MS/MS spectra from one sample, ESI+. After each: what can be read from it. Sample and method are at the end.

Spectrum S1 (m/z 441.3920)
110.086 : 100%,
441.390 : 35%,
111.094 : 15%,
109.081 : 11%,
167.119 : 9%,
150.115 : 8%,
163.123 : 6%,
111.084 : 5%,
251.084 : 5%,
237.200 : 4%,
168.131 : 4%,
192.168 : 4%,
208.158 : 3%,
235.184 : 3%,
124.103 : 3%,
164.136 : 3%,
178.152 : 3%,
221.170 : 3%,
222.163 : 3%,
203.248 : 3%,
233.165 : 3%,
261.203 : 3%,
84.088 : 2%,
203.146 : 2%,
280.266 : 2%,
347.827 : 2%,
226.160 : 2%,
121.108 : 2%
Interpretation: By mass alone: 167.119 C9H15N2O+, 163.123 C10H15N2+. Retention time: 137 s.

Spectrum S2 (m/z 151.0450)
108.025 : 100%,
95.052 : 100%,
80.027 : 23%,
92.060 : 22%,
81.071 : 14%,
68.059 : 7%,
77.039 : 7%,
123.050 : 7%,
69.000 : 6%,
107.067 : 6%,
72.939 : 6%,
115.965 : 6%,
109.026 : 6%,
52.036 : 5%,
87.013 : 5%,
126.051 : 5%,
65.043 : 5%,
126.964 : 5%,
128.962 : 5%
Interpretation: By mass alone: 77.039 C6H5+. Retention time: 269 s.

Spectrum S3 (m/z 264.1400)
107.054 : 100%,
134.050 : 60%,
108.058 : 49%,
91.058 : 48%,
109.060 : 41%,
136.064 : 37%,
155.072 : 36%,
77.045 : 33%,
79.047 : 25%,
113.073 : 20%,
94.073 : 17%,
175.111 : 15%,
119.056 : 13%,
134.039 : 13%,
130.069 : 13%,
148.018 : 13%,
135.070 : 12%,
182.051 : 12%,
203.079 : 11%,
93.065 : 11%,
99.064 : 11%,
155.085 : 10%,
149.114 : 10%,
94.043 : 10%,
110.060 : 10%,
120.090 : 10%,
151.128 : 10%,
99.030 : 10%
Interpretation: Unknown. Retention time: 55 s.

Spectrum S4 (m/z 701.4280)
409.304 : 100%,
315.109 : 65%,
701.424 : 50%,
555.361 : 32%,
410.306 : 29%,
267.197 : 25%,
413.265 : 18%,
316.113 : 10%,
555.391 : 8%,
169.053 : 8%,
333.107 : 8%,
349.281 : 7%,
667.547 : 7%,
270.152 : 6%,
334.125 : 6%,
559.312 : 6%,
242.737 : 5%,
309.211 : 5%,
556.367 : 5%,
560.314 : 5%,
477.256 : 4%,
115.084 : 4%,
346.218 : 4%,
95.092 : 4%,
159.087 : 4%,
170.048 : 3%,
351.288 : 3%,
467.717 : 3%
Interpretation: Formula candidates: C42H55F2N4O3+ 0.26. Retention time: 410 s.

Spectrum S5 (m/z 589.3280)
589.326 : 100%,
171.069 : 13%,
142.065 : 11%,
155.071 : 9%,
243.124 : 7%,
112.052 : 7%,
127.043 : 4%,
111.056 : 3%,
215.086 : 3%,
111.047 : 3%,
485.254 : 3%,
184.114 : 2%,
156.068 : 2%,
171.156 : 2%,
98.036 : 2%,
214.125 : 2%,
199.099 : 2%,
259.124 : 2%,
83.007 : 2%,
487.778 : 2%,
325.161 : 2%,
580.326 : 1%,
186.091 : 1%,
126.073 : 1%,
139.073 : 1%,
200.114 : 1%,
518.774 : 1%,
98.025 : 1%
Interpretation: By mass alone: 155.071 C8H11O3+, 111.056 C5H7N2O+, 98.025 C4H4NO2+. Retention time: 365 s.

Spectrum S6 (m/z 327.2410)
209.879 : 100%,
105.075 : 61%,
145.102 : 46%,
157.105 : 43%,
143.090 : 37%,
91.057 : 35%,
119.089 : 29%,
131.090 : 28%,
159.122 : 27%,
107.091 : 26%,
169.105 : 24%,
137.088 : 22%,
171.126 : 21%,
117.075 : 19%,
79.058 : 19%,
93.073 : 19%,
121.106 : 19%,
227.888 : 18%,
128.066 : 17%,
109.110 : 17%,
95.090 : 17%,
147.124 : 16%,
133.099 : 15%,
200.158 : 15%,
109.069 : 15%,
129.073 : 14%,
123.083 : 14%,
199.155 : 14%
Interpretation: By mass alone: 145.102 C11H13+. Retention time: 350 s.

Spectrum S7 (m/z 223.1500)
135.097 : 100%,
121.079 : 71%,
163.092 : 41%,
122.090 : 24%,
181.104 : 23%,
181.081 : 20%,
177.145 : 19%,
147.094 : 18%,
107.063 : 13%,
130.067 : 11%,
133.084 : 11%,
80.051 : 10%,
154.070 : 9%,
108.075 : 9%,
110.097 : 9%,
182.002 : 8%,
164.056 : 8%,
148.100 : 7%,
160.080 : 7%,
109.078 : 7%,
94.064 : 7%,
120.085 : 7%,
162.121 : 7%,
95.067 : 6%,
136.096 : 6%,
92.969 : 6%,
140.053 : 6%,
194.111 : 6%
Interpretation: Losses from the precursor: C3H6 to 181.104. Retention time: 91 s.

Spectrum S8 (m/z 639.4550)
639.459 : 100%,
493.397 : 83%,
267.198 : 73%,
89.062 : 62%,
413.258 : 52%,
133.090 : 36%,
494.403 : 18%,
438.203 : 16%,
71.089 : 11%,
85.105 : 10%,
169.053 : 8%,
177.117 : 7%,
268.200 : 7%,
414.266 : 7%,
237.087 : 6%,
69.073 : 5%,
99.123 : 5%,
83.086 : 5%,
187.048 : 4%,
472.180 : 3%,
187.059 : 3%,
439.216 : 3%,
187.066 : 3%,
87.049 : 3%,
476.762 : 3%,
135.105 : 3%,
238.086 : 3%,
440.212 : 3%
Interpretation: Losses from the precursor: C6H10O4 to 493.397. By mass alone: 83.086 C6H11+. Retention time: 811 s.

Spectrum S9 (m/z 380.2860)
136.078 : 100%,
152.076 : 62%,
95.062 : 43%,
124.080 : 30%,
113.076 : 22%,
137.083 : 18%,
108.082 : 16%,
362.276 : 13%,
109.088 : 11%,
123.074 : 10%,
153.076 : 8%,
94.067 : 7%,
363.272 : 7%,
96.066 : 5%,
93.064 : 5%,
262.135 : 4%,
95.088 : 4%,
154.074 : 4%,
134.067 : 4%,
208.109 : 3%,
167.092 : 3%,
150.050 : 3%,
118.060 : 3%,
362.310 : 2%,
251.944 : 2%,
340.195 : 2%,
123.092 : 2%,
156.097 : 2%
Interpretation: Losses from the precursor: H2O to 362.276. By mass alone: 108.082 C7H10N+. Retention time: 197 s.

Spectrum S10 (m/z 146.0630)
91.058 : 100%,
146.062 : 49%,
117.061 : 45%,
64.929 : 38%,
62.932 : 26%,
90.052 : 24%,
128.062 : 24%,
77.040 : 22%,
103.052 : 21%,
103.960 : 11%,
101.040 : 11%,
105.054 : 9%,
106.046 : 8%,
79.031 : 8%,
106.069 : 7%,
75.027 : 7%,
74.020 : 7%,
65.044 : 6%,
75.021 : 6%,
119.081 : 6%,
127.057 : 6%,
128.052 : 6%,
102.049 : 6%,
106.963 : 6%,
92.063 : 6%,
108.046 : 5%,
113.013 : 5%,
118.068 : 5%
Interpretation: By mass alone: 101.040 C8H5+, 77.040 C6H5+. Retention time: 97 s.

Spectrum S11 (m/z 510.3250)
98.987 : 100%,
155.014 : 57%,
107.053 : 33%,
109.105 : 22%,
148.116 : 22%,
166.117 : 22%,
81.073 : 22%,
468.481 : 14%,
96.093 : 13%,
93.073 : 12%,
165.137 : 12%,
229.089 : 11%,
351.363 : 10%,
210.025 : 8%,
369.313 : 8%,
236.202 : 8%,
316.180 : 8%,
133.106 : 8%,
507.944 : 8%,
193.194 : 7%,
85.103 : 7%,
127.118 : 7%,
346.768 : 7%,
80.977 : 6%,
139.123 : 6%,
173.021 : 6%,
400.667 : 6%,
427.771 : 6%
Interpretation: By mass alone: 85.103 C6H13+. Retention time: 263 s.

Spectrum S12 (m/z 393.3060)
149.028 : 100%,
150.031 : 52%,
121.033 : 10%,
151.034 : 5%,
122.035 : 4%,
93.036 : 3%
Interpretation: Formula candidates: C21H45O4S+ 0.09. Retention time: 767 s.

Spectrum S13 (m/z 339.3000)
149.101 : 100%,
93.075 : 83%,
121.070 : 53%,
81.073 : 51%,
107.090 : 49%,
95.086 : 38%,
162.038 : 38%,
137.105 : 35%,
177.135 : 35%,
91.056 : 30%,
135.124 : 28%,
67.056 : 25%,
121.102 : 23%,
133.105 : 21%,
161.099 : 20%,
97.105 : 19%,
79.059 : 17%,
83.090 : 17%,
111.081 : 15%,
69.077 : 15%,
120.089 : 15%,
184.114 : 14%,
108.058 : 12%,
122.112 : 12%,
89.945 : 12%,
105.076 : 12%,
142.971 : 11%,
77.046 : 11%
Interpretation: By mass alone: 121.102 C9H13+, 111.081 C7H11O+, 95.086 C7H11+. Retention time: 570 s.

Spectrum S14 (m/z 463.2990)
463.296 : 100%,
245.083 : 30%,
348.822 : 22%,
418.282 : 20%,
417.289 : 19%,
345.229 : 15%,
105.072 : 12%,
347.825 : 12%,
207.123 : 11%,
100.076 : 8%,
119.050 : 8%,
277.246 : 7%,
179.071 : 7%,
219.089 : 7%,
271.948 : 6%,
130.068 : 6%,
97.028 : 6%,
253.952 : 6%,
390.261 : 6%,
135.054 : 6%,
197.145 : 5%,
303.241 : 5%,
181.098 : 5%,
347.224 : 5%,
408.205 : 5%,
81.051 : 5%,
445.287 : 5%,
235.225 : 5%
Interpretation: Losses from the precursor: H2O to 445.287. Retention time: 182 s.

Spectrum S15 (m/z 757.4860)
281.059 : 100%,
465.367 : 69% C22H49N4O6+,
315.111 : 63%,
757.484 : 50% C35H65N8O10+ (precursor),
341.027 : 49%,
147.069 : 36% C9H9NO+•,
221.091 : 33%,
611.425 : 28%,
326.973 : 19%,
149.050 : 17%,
466.365 : 17%,
282.059 : 16%,
267.007 : 13%,
342.027 : 10%,
207.037 : 10% C4H7N4O6+,
612.427 : 9%,
267.199 : 9%,
333.123 : 8%,
239.168 : 8%,
324.992 : 7%,
415.047 : 7%,
73.050 : 7%,
559.326 : 6%,
327.971 : 6%,
531.283 : 5%,
169.051 : 5%,
467.364 : 5%,
413.259 : 5%
Interpretation: Best ion formula, uncertain: C35H65N8O10+. The call may need more than this one scan. Confidence 0.53. Retention time: 645 s.

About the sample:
Species: Burkholderia glumae
MS platform: Xevo G2 Q-Tof
Study design: Bacillus velezensis was grown alone and in co-culture with the pathogens Burkholderia glumae, Gaeumannomyces graminis and Rhizoctonia solani on LB or PDA. Extracts from monocultures, co-culture zones and interaction zones were compared with medium blanks to study metabolites produced during antagonism.
Preparation in this study: Extracts from agar cultures analysed by LC-MS on a Xevo G2 Q-Tof, centroid data; three injections per sample.
Study: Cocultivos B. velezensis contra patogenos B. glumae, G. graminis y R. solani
